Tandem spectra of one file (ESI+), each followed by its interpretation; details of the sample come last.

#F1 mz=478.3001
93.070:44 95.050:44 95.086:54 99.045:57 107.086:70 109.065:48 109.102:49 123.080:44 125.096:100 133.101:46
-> Tentative composition C23H44NO9+. (p = 0.58). It comes off at 243 s.
Peak formulas, by exact mass: 93.070 C7H9+; 95.050 C6H7O+; 95.086 C7H11+; 99.045 C5H7O2+; 107.086 C8H11+; 109.065 C7H9O+; 109.102 C8H13+; 133.101 C10H13+

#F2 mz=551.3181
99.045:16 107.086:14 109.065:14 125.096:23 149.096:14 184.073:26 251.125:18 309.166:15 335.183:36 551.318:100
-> Fragments with one fitting formula: 109.065 C7H9O+, 107.086 C8H11+, 99.045 C5H7O2+. No formula scored well. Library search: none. It comes off at 248 s.

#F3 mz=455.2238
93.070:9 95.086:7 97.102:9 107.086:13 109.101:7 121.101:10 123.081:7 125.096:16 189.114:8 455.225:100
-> Tentative composition C21H36NaO9+. It comes off at 246 s.
Peak formulas, by exact mass: 93.070 C7H9+; 95.086 C7H11+; 97.102 C7H13+; 107.086 C8H11+; 109.101 C8H13+; 455.225 C21H36NaO9+ (precursor)

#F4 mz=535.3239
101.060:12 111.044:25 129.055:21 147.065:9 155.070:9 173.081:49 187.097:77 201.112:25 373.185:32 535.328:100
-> Fragments with one fitting formula: 129.055 C6H9O3+, 111.044 C6H7O2+, 101.060 C5H9O2+. Tentative formulas, best first: C28H48NaO8+ 0.27; C30H47O8+ 0.13. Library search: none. It comes off at 248 s.

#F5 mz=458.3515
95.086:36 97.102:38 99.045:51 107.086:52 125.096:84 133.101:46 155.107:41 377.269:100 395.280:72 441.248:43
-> Fragments with one fitting formula: 133.101 C10H13+, 107.086 C8H11+, 99.045 C5H7O2+, 97.102 C7H13+, 95.086 C7H11+. No formula scored well. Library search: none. It comes off at 247 s.

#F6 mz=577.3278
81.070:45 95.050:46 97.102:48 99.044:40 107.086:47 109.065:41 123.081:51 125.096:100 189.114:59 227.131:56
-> Fragments with one fitting formula: 109.065 C7H9O+, 107.086 C8H11+, 99.044 C5H7O2+, 97.102 C7H13+, 95.050 C6H7O+, 81.070 C6H9+. Tentative formulas, best first: C34H45N2O6+ 0.09. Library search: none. It comes off at 248 s.

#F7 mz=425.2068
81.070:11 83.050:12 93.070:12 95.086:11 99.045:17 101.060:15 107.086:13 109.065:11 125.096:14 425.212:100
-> Tentative formulas, best first: C24H29N2O5+ 0.66; C22H34O6P+ 0.09. The first would be C24H28N2O5 as [M+H]+. Under C24H29N2O5+: fragment formulas: 109.065 C7H9O+, 107.086 C8H11+, 101.060 C5H9O2+, 99.045 C5H7O2+, 95.086 C7H11+, 93.070 C7H9+, 83.050 C5H7O+, 81.070 C6H9+. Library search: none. It comes off at 243 s.

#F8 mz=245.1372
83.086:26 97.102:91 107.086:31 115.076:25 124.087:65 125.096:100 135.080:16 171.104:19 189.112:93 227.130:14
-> Tentative formulas, best first: C12H21O5+ 0.69. The first would be C12H20O5 as [M+H]+. Under C12H21O5+: assigned ions: 189.112 C9H17O4+, 115.076 C6H11O2+, 107.086 C8H11+, 97.102 C7H13+, 83.086 C6H11+. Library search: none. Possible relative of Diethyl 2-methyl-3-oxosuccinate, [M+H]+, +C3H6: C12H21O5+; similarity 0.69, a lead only. It comes off at 245 s.

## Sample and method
Source given for the study: environmental samples
Instrument: Q-Exactive
Preparation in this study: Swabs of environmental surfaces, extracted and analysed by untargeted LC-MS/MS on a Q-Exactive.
Material: environmental swab
Setting: human habitat
Dataset: MS Human Habitat Group 2
Keywords: Human habitat, metabolomics, meta-metabolomics
Repository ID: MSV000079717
